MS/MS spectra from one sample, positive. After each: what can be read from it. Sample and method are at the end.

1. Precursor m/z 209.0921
{"peak_list": [[55.0544,0.42,"C4H7+ (C6H6N2O3 lost)"],[59.0494,0.07,"C3H7O+ (C7H6N2O2 lost)"],[70.0654,0.09,"C4H8N+ (C6H5NO3 lost)"],[81.0451,0.11,"C4H5N2+ (C6H8O3 lost)"],[83.0494,0.15,"C5H7O+ (C5H6N2O2 lost)"],[84.0447,0.09,"C4H6NO+ (C6H7NO2 lost)"],[84.0811,0.99,"C5H10N+ (C5H3NO3 lost)"],[86.0968,0.10],[95.0607,0.07,"C5H7N2+ (C5H6O3 lost)"],[101.0601,1.00,"C5H9O2+ (C5H4N2O lost)"],[109.0764,0.95,"C6H9N2+ (C4H4O3 lost)"],[121.0653,0.04,"C8H9O+ (C2H4N2O2 lost)"],[122.0718,0.20],[123.0796,0.11],[124.0874,0.15],[148.1128,0.05],[149.0604,0.05,"C9H9O2+ (CH4N2O lost)"],[163.0761,0.05],[163.0872,0.09,"C9H11N2O+ (CH2O2 lost)"],[164.1076,0.12],[165.0190,0.06],[166.0869,0.05,"C9H12NO2+ (HNCO lost)"],[175.1197,0.11],[181.0979,0.07,"C9H13N2O2+ (CO lost)"],[191.0825,0.06,"C10H11N2O2+ (H2O lost)"],[191.1187,0.41],[192.1143,0.06],[209.0928,0.62,"C10H13N2O3+ precursor"]]}
Which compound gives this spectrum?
Likely formula C10H12N2O3 ([M+H]+, ion C10H13N2O3+). Estimated probability 0.83. Collision energy 30.

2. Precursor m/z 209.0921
{"peak_list": [[55.0544,0.40,"C4H7+ (C6H6N2O3 lost)"],[70.0654,0.08,"C4H8N+ (C6H5NO3 lost)"],[81.0451,0.11,"C4H5N2+ (C6H8O3 lost)"],[83.0495,0.12,"C5H7O+ (C5H6N2O2 lost)"],[84.0447,0.09,"C4H6NO+ (C6H7NO2 lost)"],[84.0811,1.00,"C5H10N+ (C5H3NO3 lost)"],[86.0968,0.14],[88.0761,0.05,"C4H10NO+ (C6H3NO2 lost)"],[95.0608,0.09,"C5H7N2+ (C5H6O3 lost)"],[101.0601,0.85,"C5H9O2+ (C5H4N2O lost)"],[109.0765,0.84,"C6H9N2+ (C4H4O3 lost)"],[122.0718,0.20],[123.0797,0.11],[124.0877,0.12],[148.1126,0.04],[149.0601,0.10,"C9H9O2+ (CH4N2O lost)"],[163.0396,0.05,"C9H7O3+ (CH6N2 lost)"],[163.0762,0.07],[163.0869,0.10,"C9H11N2O+ (CH2O2 lost)"],[164.1078,0.09],[165.0189,0.06],[175.1196,0.10],[181.0982,0.10,"C9H13N2O2+ (CO lost)"],[191.0712,0.06],[191.0823,0.05,"C10H11N2O2+ (H2O lost)"],[191.1188,0.34],[192.1143,0.06],[209.0926,0.78,"C10H13N2O3+ precursor"]]}
Annotation?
Likely formula C10H12N2O3 ([M+H]+, ion C10H13N2O3+). Estimated probability 0.83. Collision energy 30.

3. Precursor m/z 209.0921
{"peak_list": [[55.0544,0.37,"C4H7+ (C6H6N2O3 lost)"],[70.0654,0.10,"C4H8N+ (C6H5NO3 lost)"],[81.0449,0.09,"C4H5N2+ (C6H8O3 lost)"],[83.0495,0.11,"C5H7O+ (C5H6N2O2 lost)"],[84.0447,0.11,"C4H6NO+ (C6H7NO2 lost)"],[84.0811,1.00,"C5H10N+ (C5H3NO3 lost)"],[86.0968,0.15],[95.0607,0.12,"C5H7N2+ (C5H6O3 lost)"],[101.0600,0.71,"C5H9O2+ (C5H4N2O lost)"],[109.0764,0.67,"C6H9N2+ (C4H4O3 lost)"],[121.0652,0.07,"C8H9O+ (C2H4N2O2 lost)"],[122.0717,0.24],[123.0797,0.11],[124.0875,0.15],[125.0713,0.07,"C6H9N2O+ (C4H4O2 lost)"],[149.0602,0.18,"C9H9O2+ (CH4N2O lost)"],[163.0761,0.07],[163.0872,0.09,"C9H11N2O+ (CH2O2 lost)"],[164.1077,0.13],[165.0188,0.12],[166.0867,0.07,"C9H12NO2+ (HNCO lost)"],[175.1196,0.14],[181.0978,0.12,"C9H13N2O2+ (CO lost)"],[191.0706,0.09],[191.0822,0.11,"C10H11N2O2+ (H2O lost)"],[191.1189,0.37],[192.1139,0.07],[209.0925,0.92,"C10H13N2O3+ precursor"]]}
What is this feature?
Likely formula C10H12N2O3 ([M+H]+, ion C10H13N2O3+). Estimated probability 0.83. Collision energy 30.

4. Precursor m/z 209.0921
{"peak_list": [[55.0544,0.32,"C4H7+ (C6H6N2O3 lost)"],[70.0654,0.15,"C4H8N+ (C6H5NO3 lost)"],[81.0452,0.12,"C4H5N2+ (C6H8O3 lost)"],[83.0495,0.16,"C5H7O+ (C5H6N2O2 lost)"],[84.0448,0.13,"C4H6NO+ (C6H7NO2 lost)"],[84.0811,0.90,"C5H10N+ (C5H3NO3 lost)"],[86.0967,0.14],[95.0608,0.11,"C5H7N2+ (C5H6O3 lost)"],[101.0601,0.62,"C5H9O2+ (C5H4N2O lost)"],[109.0764,0.58,"C6H9N2+ (C4H4O3 lost)"],[121.0654,0.09,"C8H9O+ (C2H4N2O2 lost)"],[122.0717,0.22],[123.0796,0.16],[124.0874,0.15],[149.0602,0.13,"C9H9O2+ (CH4N2O lost)"],[163.0396,0.09,"C9H7O3+ (CH6N2 lost)"],[163.0761,0.09],[163.0875,0.09,"C9H11N2O+ (CH2O2 lost)"],[164.1074,0.15],[165.0190,0.09],[166.0868,0.08,"C9H12NO2+ (HNCO lost)"],[175.1197,0.08],[181.0979,0.23,"C9H13N2O2+ (CO lost)"],[191.0713,0.11],[191.0822,0.11,"C10H11N2O2+ (H2O lost)"],[191.1189,0.37],[192.1142,0.08],[209.0925,1.00,"C10H13N2O3+ precursor"]]}
Which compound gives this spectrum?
Likely formula C10H12N2O3 ([M+H]+, ion C10H13N2O3+). Estimated probability 0.82. Collision energy 30.

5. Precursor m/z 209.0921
{"peak_list": [[55.0545,0.22,"C4H7+ (C6H6N2O3 lost)"],[70.0654,0.12,"C4H8N+ (C6H5NO3 lost)"],[83.0494,0.08,"C5H7O+ (C5H6N2O2 lost)"],[84.0447,0.13,"C4H6NO+ (C6H7NO2 lost)"],[84.0811,0.78,"C5H10N+ (C5H3NO3 lost)"],[86.0968,0.15],[95.0608,0.13,"C5H7N2+ (C5H6O3 lost)"],[101.0601,0.46,"C5H9O2+ (C5H4N2O lost)"],[109.0765,0.50,"C6H9N2+ (C4H4O3 lost)"],[121.0653,0.12,"C8H9O+ (C2H4N2O2 lost)"],[122.0718,0.17],[123.0795,0.09],[124.0874,0.13],[139.0507,0.05,"C6H7N2O2+ (C4H6O lost)"],[149.0604,0.17,"C9H9O2+ (CH4N2O lost)"],[163.0396,0.06,"C9H7O3+ (CH6N2 lost)"],[163.0760,0.10],[163.0872,0.15,"C9H11N2O+ (CH2O2 lost)"],[164.1076,0.11],[165.0191,0.11],[175.1196,0.12],[181.0980,0.21,"C9H13N2O2+ (CO lost)"],[181.1344,0.05],[191.0712,0.09],[191.0823,0.12,"C10H11N2O2+ (H2O lost)"],[191.1187,0.35],[192.1140,0.07],[209.0925,1.00,"C10H13N2O3+ precursor"]]}
Identity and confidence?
Likely formula C10H12N2O3 ([M+H]+, ion C10H13N2O3+). Estimated probability 0.82. Collision energy 30.

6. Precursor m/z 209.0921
{"peak_list": [[55.0545,0.19,"C4H7+ (C6H6N2O3 lost)"],[70.0655,0.16,"C4H8N+ (C6H5NO3 lost)"],[81.0450,0.07,"C4H5N2+ (C6H8O3 lost)"],[83.0495,0.07,"C5H7O+ (C5H6N2O2 lost)"],[84.0448,0.12,"C4H6NO+ (C6H7NO2 lost)"],[84.0811,0.78,"C5H10N+ (C5H3NO3 lost)"],[86.0968,0.13],[95.0608,0.11,"C5H7N2+ (C5H6O3 lost)"],[101.0602,0.36,"C5H9O2+ (C5H4N2O lost)"],[109.0765,0.32,"C6H9N2+ (C4H4O3 lost)"],[121.0652,0.09,"C8H9O+ (C2H4N2O2 lost)"],[122.0717,0.18],[123.0800,0.09],[124.0875,0.07],[149.0604,0.22,"C9H9O2+ (CH4N2O lost)"],[163.0764,0.16],[163.0874,0.07,"C9H11N2O+ (CH2O2 lost)"],[164.1077,0.10],[165.0190,0.11],[167.0348,0.06],[175.1201,0.08],[177.0556,0.10],[181.0979,0.21,"C9H13N2O2+ (CO lost)"],[191.0356,0.07],[191.0709,0.08],[191.0818,0.09,"C10H11N2O2+ (H2O lost)"],[191.1186,0.26],[209.0926,1.00,"C10H13N2O3+ precursor"]]}
Best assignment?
Likely formula C10H12N2O3 ([M+H]+, ion C10H13N2O3+). Estimated probability 0.81. Collision energy 30.

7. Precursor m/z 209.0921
{"peak_list": [[55.0545,0.14,"C4H7+ (C6H6N2O3 lost)"],[70.0654,0.15,"C4H8N+ (C6H5NO3 lost)"],[72.0447,0.08,"C3H6NO+ (C7H7NO2 lost)"],[81.0452,0.07,"C4H5N2+ (C6H8O3 lost)"],[84.0447,0.15,"C4H6NO+ (C6H7NO2 lost)"],[84.0811,0.66,"C5H10N+ (C5H3NO3 lost)"],[86.0969,0.13],[95.0609,0.10,"C5H7N2+ (C5H6O3 lost)"],[101.0601,0.35,"C5H9O2+ (C5H4N2O lost)"],[109.0764,0.34,"C6H9N2+ (C4H4O3 lost)"],[121.0652,0.09,"C8H9O+ (C2H4N2O2 lost)"],[122.0714,0.15],[123.0797,0.07],[124.0874,0.09],[125.0716,0.10,"C6H9N2O+ (C4H4O2 lost)"],[149.0603,0.25,"C9H9O2+ (CH4N2O lost)"],[163.0399,0.08,"C9H7O3+ (CH6N2 lost)"],[163.0762,0.15],[163.0873,0.08,"C9H11N2O+ (CH2O2 lost)"],[165.0191,0.13],[175.1200,0.12],[177.0557,0.10],[181.0508,0.07],[181.0979,0.21,"C9H13N2O2+ (CO lost)"],[191.0713,0.09],[191.0826,0.14,"C10H11N2O2+ (H2O lost)"],[191.1187,0.26],[209.0924,1.00,"C10H13N2O3+ precursor"]]}
What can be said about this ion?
Likely formula C10H12N2O3 ([M+H]+, ion C10H13N2O3+). Estimated probability 0.80. Collision energy 30.

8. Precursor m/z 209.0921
{"peak_list": [[55.0544,0.14,"C4H7+ (C6H6N2O3 lost)"],[70.0655,0.14,"C4H8N+ (C6H5NO3 lost)"],[84.0448,0.15,"C4H6NO+ (C6H7NO2 lost)"],[84.0811,0.40,"C5H10N+ (C5H3NO3 lost)"],[86.0968,0.11],[95.0608,0.13,"C5H7N2+ (C5H6O3 lost)"],[101.0601,0.30,"C5H9O2+ (C5H4N2O lost)"],[105.0703,0.08,"C8H9+ (C2H4N2O3 lost)"],[109.0765,0.33,"C6H9N2+ (C4H4O3 lost)"],[121.0653,0.12,"C8H9O+ (C2H4N2O2 lost)"],[122.0719,0.12],[123.0796,0.07],[125.0717,0.07,"C6H9N2O+ (C4H4O2 lost)"],[133.0655,0.05,"C9H9O+ (CH4N2O2 lost)"],[149.0604,0.16,"C9H9O2+ (CH4N2O lost)"],[163.0399,0.08,"C9H7O3+ (CH6N2 lost)"],[163.0760,0.16],[163.0873,0.08,"C9H11N2O+ (CH2O2 lost)"],[164.1078,0.08],[165.0191,0.07],[166.0869,0.06,"C9H12NO2+ (HNCO lost)"],[175.1199,0.08],[181.0981,0.23,"C9H13N2O2+ (CO lost)"],[191.0713,0.10],[191.0823,0.11,"C10H11N2O2+ (H2O lost)"],[191.1190,0.19],[197.1292,0.06],[209.0927,1.00,"C10H13N2O3+ precursor"]]}
Best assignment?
Likely formula C10H12N2O3 ([M+H]+, ion C10H13N2O3+). Estimated probability 0.80. Collision energy 30.

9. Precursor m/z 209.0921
{"peak_list": [[55.0545,0.12,"C4H7+ (C6H6N2O3 lost)"],[70.0655,0.16,"C4H8N+ (C6H5NO3 lost)"],[72.0448,0.08,"C3H6NO+ (C7H7NO2 lost)"],[83.0496,0.07,"C5H7O+ (C5H6N2O2 lost)"],[84.0449,0.14,"C4H6NO+ (C6H7NO2 lost)"],[84.0812,0.44,"C5H10N+ (C5H3NO3 lost)"],[86.0968,0.10],[93.0702,0.06,"C7H9+ (C3H4N2O3 lost)"],[95.0606,0.08,"C5H7N2+ (C5H6O3 lost)"],[101.0601,0.33,"C5H9O2+ (C5H4N2O lost)"],[109.0765,0.31,"C6H9N2+ (C4H4O3 lost)"],[121.0654,0.07,"C8H9O+ (C2H4N2O2 lost)"],[122.0719,0.13],[123.0799,0.06],[124.0877,0.08],[125.0718,0.10,"C6H9N2O+ (C4H4O2 lost)"],[149.0606,0.18,"C9H9O2+ (CH4N2O lost)"],[163.0760,0.17],[163.0874,0.07,"C9H11N2O+ (CH2O2 lost)"],[165.0190,0.10],[175.1199,0.07],[181.0981,0.25,"C9H13N2O2+ (CO lost)"],[191.0462,0.06],[191.0709,0.10],[191.0824,0.11,"C10H11N2O2+ (H2O lost)"],[191.1187,0.29],[194.0040,0.06],[209.0927,1.00,"C10H13N2O3+ precursor"]]}
Best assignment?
Likely formula C10H12N2O3 ([M+H]+, ion C10H13N2O3+). Estimated probability 0.80. Collision energy 30.

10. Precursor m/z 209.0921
{"peak_list": [[55.0545,0.13,"C4H7+ (C6H6N2O3 lost)"],[70.0655,0.14,"C4H8N+ (C6H5NO3 lost)"],[72.0445,0.06,"C3H6NO+ (C7H7NO2 lost)"],[84.0448,0.15,"C4H6NO+ (C6H7NO2 lost)"],[84.0812,0.30,"C5H10N+ (C5H3NO3 lost)"],[86.0968,0.10],[101.0600,0.22,"C5H9O2+ (C5H4N2O lost)"],[109.0765,0.28,"C6H9N2+ (C4H4O3 lost)"],[121.0654,0.09,"C8H9O+ (C2H4N2O2 lost)"],[122.0720,0.11],[125.0242,0.07,"C6H5O3+ (C4H8N2 lost)"],[125.0717,0.08,"C6H9N2O+ (C4H4O2 lost)"],[127.0396,0.09,"C6H7O3+ (C4H6N2 lost)"],[149.0604,0.20,"C9H9O2+ (CH4N2O lost)"],[150.0558,0.15,"C8H8NO2+ (C2H5NO lost)"],[163.0396,0.07,"C9H7O3+ (CH6N2 lost)"],[163.0762,0.17],[165.0190,0.06],[175.1200,0.09],[177.0557,0.08],[181.0979,0.27,"C9H13N2O2+ (CO lost)"],[191.0352,0.08],[191.0461,0.07],[191.0714,0.12],[191.0824,0.14,"C10H11N2O2+ (H2O lost)"],[191.1191,0.13],[192.0664,0.08,"C10H10NO3+ (NH3 lost)"],[209.0926,1.00,"C10H13N2O3+ precursor"]]}
Best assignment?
Best ion formula, uncertain: C10H13N2O3+. A better scan would help confirm this. Estimated probability 0.90. Collision energy 30.

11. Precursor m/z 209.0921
{"peak_list": [[55.0545,0.11,"C4H7+ (C6H6N2O3 lost)"],[70.0654,0.18,"C4H8N+ (C6H5NO3 lost)"],[72.0448,0.09,"C3H6NO+ (C7H7NO2 lost)"],[84.0448,0.17,"C4H6NO+ (C6H7NO2 lost)"],[84.0811,0.28,"C5H10N+ (C5H3NO3 lost)"],[86.0968,0.18],[95.0607,0.07,"C5H7N2+ (C5H6O3 lost)"],[101.0602,0.13,"C5H9O2+ (C5H4N2O lost)"],[109.0764,0.24,"C6H9N2+ (C4H4O3 lost)"],[110.0240,0.08,"C5H4NO2+ (C5H9NO lost)"],[121.0653,0.07,"C8H9O+ (C2H4N2O2 lost)"],[122.0715,0.08],[127.0394,0.20,"C6H7O3+ (C4H6N2 lost)"],[149.0604,0.15,"C9H9O2+ (CH4N2O lost)"],[150.0557,0.28,"C8H8NO2+ (C2H5NO lost)"],[163.0397,0.10,"C9H7O3+ (CH6N2 lost)"],[163.0508,0.07,"C8H7N2O2+ (C2H6O lost)"],[163.0760,0.15],[163.0874,0.10,"C9H11N2O+ (CH2O2 lost)"],[164.1078,0.10],[165.0192,0.09],[175.1197,0.09],[177.0553,0.07],[181.0979,0.17,"C9H13N2O2+ (CO lost)"],[191.0716,0.09],[191.0821,0.19,"C10H11N2O2+ (H2O lost)"],[191.1185,0.19],[209.0928,1.00,"C10H13N2O3+ precursor"]]}
Best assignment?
Likely formula C10H12N2O3 ([M+H]+, ion C10H13N2O3+). Estimated probability 0.74. Collision energy 30.

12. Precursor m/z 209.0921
{"peak_list": [[55.0545,0.07,"C4H7+ (C6H6N2O3 lost)"],[70.0654,0.19,"C4H8N+ (C6H5NO3 lost)"],[72.0448,0.07,"C3H6NO+ (C7H7NO2 lost)"],[72.0811,0.07,"C4H10N+ (C6H3NO3 lost)"],[84.0448,0.14,"C4H6NO+ (C6H7NO2 lost)"],[84.0811,0.19,"C5H10N+ (C5H3NO3 lost)"],[86.0969,0.12],[101.0600,0.10,"C5H9O2+ (C5H4N2O lost)"],[109.0764,0.24,"C6H9N2+ (C4H4O3 lost)"],[121.0655,0.10,"C8H9O+ (C2H4N2O2 lost)"],[122.0718,0.08],[127.0395,0.14,"C6H7O3+ (C4H6N2 lost)"],[149.0605,0.15,"C9H9O2+ (CH4N2O lost)"],[149.0964,0.08],[150.0558,0.25,"C8H8NO2+ (C2H5NO lost)"],[163.0399,0.09,"C9H7O3+ (CH6N2 lost)"],[163.0593,0.15],[163.0764,0.09],[163.0872,0.08,"C9H11N2O+ (CH2O2 lost)"],[163.0987,0.07],[164.1077,0.08],[165.0188,0.07],[175.1199,0.10],[181.0980,0.24,"C9H13N2O2+ (CO lost)"],[191.0715,0.07],[191.0824,0.16,"C10H11N2O2+ (H2O lost)"],[191.1183,0.16],[209.0930,1.00,"C10H13N2O3+ precursor"]]}
Which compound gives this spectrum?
Likely formula C10H12N2O3 ([M+H]+, ion C10H13N2O3+). Estimated probability 0.74. Collision energy 30.

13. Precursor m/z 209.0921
{"peak_list": [[67.0547,0.06,"C5H7+ (C5H6N2O3 lost)"],[70.0655,0.19,"C4H8N+ (C6H5NO3 lost)"],[72.0448,0.11,"C3H6NO+ (C7H7NO2 lost)"],[72.0812,0.09,"C4H10N+ (C6H3NO3 lost)"],[84.0449,0.15,"C4H6NO+ (C6H7NO2 lost)"],[84.0812,0.20,"C5H10N+ (C5H3NO3 lost)"],[86.0969,0.15],[95.0608,0.07,"C5H7N2+ (C5H6O3 lost)"],[101.0601,0.13,"C5H9O2+ (C5H4N2O lost)"],[109.0764,0.27,"C6H9N2+ (C4H4O3 lost)"],[121.0654,0.11,"C8H9O+ (C2H4N2O2 lost)"],[127.0396,0.13,"C6H7O3+ (C4H6N2 lost)"],[149.0606,0.16,"C9H9O2+ (CH4N2O lost)"],[149.0966,0.07],[150.0557,0.14,"C8H8NO2+ (C2H5NO lost)"],[163.0405,0.07,"C9H7O3+ (CH6N2 lost)"],[163.0588,0.27],[163.0764,0.14],[163.0874,0.09,"C9H11N2O+ (CH2O2 lost)"],[163.0983,0.12],[175.1197,0.11],[181.0506,0.12],[181.0980,0.26,"C9H13N2O2+ (CO lost)"],[191.0721,0.08],[191.0825,0.21,"C10H11N2O2+ (H2O lost)"],[191.1189,0.13],[192.0663,0.07,"C10H10NO3+ (NH3 lost)"],[209.0931,1.00,"C10H13N2O3+ precursor"]]}
Best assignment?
Best ion formula, uncertain: C10H13N2O3+. A better scan would help confirm this. Estimated probability 0.88. Collision energy 30.

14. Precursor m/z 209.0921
{"peak_list": [[70.0655,0.14,"C4H8N+ (C6H5NO3 lost)"],[84.0449,0.12,"C4H6NO+ (C6H7NO2 lost)"],[84.0812,0.11,"C5H10N+ (C5H3NO3 lost)"],[86.0968,0.14],[96.0814,0.07,"C6H10N+ (C4H3NO3 lost)"],[101.0602,0.12,"C5H9O2+ (C5H4N2O lost)"],[109.0765,0.18,"C6H9N2+ (C4H4O3 lost)"],[121.0654,0.08,"C8H9O+ (C2H4N2O2 lost)"],[127.0396,0.10,"C6H7O3+ (C4H6N2 lost)"],[134.0357,0.07],[135.0449,0.08,"C8H7O2+ (C2H6N2O lost)"],[149.0605,0.14,"C9H9O2+ (CH4N2O lost)"],[149.0968,0.07],[150.0559,0.23,"C8H8NO2+ (C2H5NO lost)"],[163.0400,0.08,"C9H7O3+ (CH6N2 lost)"],[163.0589,0.21],[163.0765,0.11],[163.0873,0.07,"C9H11N2O+ (CH2O2 lost)"],[163.0986,0.09],[165.0187,0.07],[175.1198,0.11],[181.0983,0.20,"C9H13N2O2+ (CO lost)"],[191.0349,0.08],[191.0713,0.07],[191.0822,0.07,"C10H11N2O2+ (H2O lost)"],[191.1189,0.14],[192.0663,0.10,"C10H10NO3+ (NH3 lost)"],[209.0932,1.00,"C10H13N2O3+ precursor"]]}
Which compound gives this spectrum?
Likely formula C10H12N2O3 ([M+H]+, ion C10H13N2O3+). Estimated probability 0.73. Collision energy 30.

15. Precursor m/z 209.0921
{"peak_list": [[70.0655,0.15,"C4H8N+ (C6H5NO3 lost)"],[72.0448,0.08,"C3H6NO+ (C7H7NO2 lost)"],[84.0449,0.14,"C4H6NO+ (C6H7NO2 lost)"],[84.0812,0.11,"C5H10N+ (C5H3NO3 lost)"],[86.0968,0.12],[101.0601,0.12,"C5H9O2+ (C5H4N2O lost)"],[109.0765,0.23,"C6H9N2+ (C4H4O3 lost)"],[110.0242,0.06,"C5H4NO2+ (C5H9NO lost)"],[119.0087,0.08],[121.0652,0.07,"C8H9O+ (C2H4N2O2 lost)"],[127.0394,0.08,"C6H7O3+ (C4H6N2 lost)"],[149.0607,0.08,"C9H9O2+ (CH4N2O lost)"],[150.0557,0.15,"C8H8NO2+ (C2H5NO lost)"],[163.0397,0.13,"C9H7O3+ (CH6N2 lost)"],[163.0591,0.35],[163.0764,0.08],[163.0876,0.10,"C9H11N2O+ (CH2O2 lost)"],[163.0982,0.13],[164.0713,0.07,"C9H10NO2+ (CH3NO lost)"],[165.0195,0.07],[175.1199,0.06],[181.0979,0.18,"C9H13N2O2+ (CO lost)"],[191.0352,0.07],[191.0453,0.06],[191.0827,0.13,"C10H11N2O2+ (H2O lost)"],[191.1190,0.20],[192.0663,0.07,"C10H10NO3+ (NH3 lost)"],[209.0931,1.00,"C10H13N2O3+ precursor"]]}
Which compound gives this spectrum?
Likely formula C10H12N2O3 ([M+H]+, ion C10H13N2O3+). Estimated probability 0.80. Collision energy 30.

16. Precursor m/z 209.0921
{"peak_list": [[55.0545,0.09,"C4H7+ (C6H6N2O3 lost)"],[70.0655,0.12,"C4H8N+ (C6H5NO3 lost)"],[81.0340,0.07,"C5H5O+ (C5H8N2O2 lost)"],[84.0449,0.13,"C4H6NO+ (C6H7NO2 lost)"],[84.0812,0.12,"C5H10N+ (C5H3NO3 lost)"],[86.0968,0.13],[101.0602,0.08,"C5H9O2+ (C5H4N2O lost)"],[105.0702,0.05,"C8H9+ (C2H4N2O3 lost)"],[109.0765,0.15,"C6H9N2+ (C4H4O3 lost)"],[119.0088,0.07],[121.0652,0.08,"C8H9O+ (C2H4N2O2 lost)"],[127.0397,0.08,"C6H7O3+ (C4H6N2 lost)"],[149.0601,0.07,"C9H9O2+ (CH4N2O lost)"],[150.0555,0.16,"C8H8NO2+ (C2H5NO lost)"],[163.0398,0.08,"C9H7O3+ (CH6N2 lost)"],[163.0592,0.21],[163.0760,0.07],[163.0878,0.07,"C9H11N2O+ (CH2O2 lost)"],[163.0984,0.14],[164.0714,0.08,"C9H10NO2+ (CH3NO lost)"],[175.1199,0.10],[181.0506,0.06],[181.0976,0.18,"C9H13N2O2+ (CO lost)"],[191.0454,0.05],[191.0710,0.09],[191.0824,0.13,"C10H11N2O2+ (H2O lost)"],[191.1183,0.07],[209.0931,1.00,"C10H13N2O3+ precursor"]]}
What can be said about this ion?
Likely formula C10H12N2O3 ([M+H]+, ion C10H13N2O3+). Estimated probability 0.72. Collision energy 30.

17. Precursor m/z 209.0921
{"peak_list": [[55.0545,0.10,"C4H7+ (C6H6N2O3 lost)"],[70.0655,0.16,"C4H8N+ (C6H5NO3 lost)"],[72.0448,0.07,"C3H6NO+ (C7H7NO2 lost)"],[81.0339,0.06,"C5H5O+ (C5H8N2O2 lost)"],[84.0448,0.15,"C4H6NO+ (C6H7NO2 lost)"],[84.0812,0.09,"C5H10N+ (C5H3NO3 lost)"],[86.0967,0.17],[101.0601,0.13,"C5H9O2+ (C5H4N2O lost)"],[109.0766,0.12,"C6H9N2+ (C4H4O3 lost)"],[121.0654,0.09,"C8H9O+ (C2H4N2O2 lost)"],[127.0395,0.07,"C6H7O3+ (C4H6N2 lost)"],[149.0605,0.12,"C9H9O2+ (CH4N2O lost)"],[150.0556,0.15,"C8H8NO2+ (C2H5NO lost)"],[154.0999,0.07],[163.0398,0.11,"C9H7O3+ (CH6N2 lost)"],[163.0511,0.08,"C8H7N2O2+ (C2H6O lost)"],[163.0589,0.25],[163.0763,0.07],[163.0873,0.12,"C9H11N2O+ (CH2O2 lost)"],[163.0970,0.14],[175.1199,0.11],[181.0981,0.18,"C9H13N2O2+ (CO lost)"],[191.0461,0.06],[191.0723,0.06],[191.0826,0.14,"C10H11N2O2+ (H2O lost)"],[191.1078,0.06],[191.1192,0.13],[209.0931,1.00,"C10H13N2O3+ precursor"]]}
Which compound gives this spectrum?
Likely formula C10H12N2O3 ([M+H]+, ion C10H13N2O3+). Estimated probability 0.81. Collision energy 30.

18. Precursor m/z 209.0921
{"peak_list": [[55.0546,0.08,"C4H7+ (C6H6N2O3 lost)"],[62.9821,0.08],[70.0655,0.16,"C4H8N+ (C6H5NO3 lost)"],[72.0448,0.11,"C3H6NO+ (C7H7NO2 lost)"],[84.0446,0.17,"C4H6NO+ (C6H7NO2 lost)"],[84.0812,0.14,"C5H10N+ (C5H3NO3 lost)"],[86.0969,0.15],[101.0602,0.08,"C5H9O2+ (C5H4N2O lost)"],[109.0765,0.13,"C6H9N2+ (C4H4O3 lost)"],[119.0085,0.12],[119.0164,0.08],[121.0655,0.09,"C8H9O+ (C2H4N2O2 lost)"],[134.0358,0.07],[135.0447,0.09,"C8H7O2+ (C2H6N2O lost)"],[149.0604,0.12,"C9H9O2+ (CH4N2O lost)"],[150.0559,0.16,"C8H8NO2+ (C2H5NO lost)"],[163.0587,0.31],[163.0766,0.06],[163.0874,0.08,"C9H11N2O+ (CH2O2 lost)"],[163.0968,0.21],[175.1198,0.13],[181.0979,0.21,"C9H13N2O2+ (CO lost)"],[191.0719,0.07],[191.0826,0.16,"C10H11N2O2+ (H2O lost)"],[191.1080,0.06],[191.1189,0.14],[192.0666,0.10,"C10H10NO3+ (NH3 lost)"],[209.0924,1.00,"C10H13N2O3+ precursor"]]}
Annotation?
Likely formula C10H12N2O3 ([M+H]+, ion C10H13N2O3+). Estimated probability 0.81. Collision energy 30.

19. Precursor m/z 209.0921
{"peak_list": [[59.0494,0.08,"C3H7O+ (C7H6N2O2 lost)"],[70.0654,0.22,"C4H8N+ (C6H5NO3 lost)"],[72.0447,0.13,"C3H6NO+ (C7H7NO2 lost)"],[84.0446,0.22,"C4H6NO+ (C6H7NO2 lost)"],[84.0811,0.11,"C5H10N+ (C5H3NO3 lost)"],[86.0969,0.15],[101.0602,0.10,"C5H9O2+ (C5H4N2O lost)"],[109.0767,0.15,"C6H9N2+ (C4H4O3 lost)"],[119.0083,0.08],[119.0167,0.10],[120.0203,0.07],[121.0653,0.13,"C8H9O+ (C2H4N2O2 lost)"],[139.0509,0.07,"C6H7N2O2+ (C4H6O lost)"],[150.0557,0.14,"C8H8NO2+ (C2H5NO lost)"],[163.0398,0.10,"C9H7O3+ (CH6N2 lost)"],[163.0514,0.08,"C8H7N2O2+ (C2H6O lost)"],[163.0593,0.27],[163.0771,0.09],[163.0873,0.10,"C9H11N2O+ (CH2O2 lost)"],[163.0961,0.53],[165.0195,0.07],[175.1201,0.15],[181.0981,0.23,"C9H13N2O2+ (CO lost)"],[191.0715,0.09],[191.0825,0.11,"C10H11N2O2+ (H2O lost)"],[191.1191,0.14],[192.0664,0.09,"C10H10NO3+ (NH3 lost)"],[209.0932,1.00,"C10H13N2O3+ precursor"]]}
Best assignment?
Likely formula C10H12N2O3 ([M+H]+, ion C10H13N2O3+). Estimated probability 0.81. Collision energy 30.

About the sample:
MS platform: Thermo Orbitrap Exploris 480
Preparation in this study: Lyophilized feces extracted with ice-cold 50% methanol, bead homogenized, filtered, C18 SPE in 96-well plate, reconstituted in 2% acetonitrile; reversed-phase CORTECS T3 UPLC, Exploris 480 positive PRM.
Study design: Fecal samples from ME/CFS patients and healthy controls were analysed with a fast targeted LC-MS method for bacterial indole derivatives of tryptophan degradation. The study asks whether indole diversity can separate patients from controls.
Material: feces
Clinical group: ME/CFS patient
Extract: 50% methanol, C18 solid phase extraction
This injection: condition: MECFS
Data set: Fast Targeted Metabolomics for Analyzing Metabolic Diversity of Bacterial Indole Derivatives - fecal samples
